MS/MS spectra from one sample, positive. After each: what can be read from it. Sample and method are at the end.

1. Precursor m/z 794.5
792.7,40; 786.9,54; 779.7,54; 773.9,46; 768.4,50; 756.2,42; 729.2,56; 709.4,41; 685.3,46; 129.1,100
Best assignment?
Likely multiply charged ion. This ion alone may not settle the call. (p = 0.90) The spectrum may be mixed. Retention 465 s. Energy setting: 15.

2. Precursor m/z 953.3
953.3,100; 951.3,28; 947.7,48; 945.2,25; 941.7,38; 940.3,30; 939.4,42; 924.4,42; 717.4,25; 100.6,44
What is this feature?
Likely multiply charged ion. This ion alone may not settle the call. (p = 0.90) The spectrum may be mixed. Retention 466 s. Energy setting: 15.

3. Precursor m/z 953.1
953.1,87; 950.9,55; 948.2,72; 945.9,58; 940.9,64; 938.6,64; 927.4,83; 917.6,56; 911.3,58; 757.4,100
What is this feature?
Likely multiply charged ion. This ion alone may not settle the call. (p = 0.90) The spectrum may be mixed. Retention 467 s. Energy setting: 15.

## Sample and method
MS platform: Waters SYNAPT G2-S
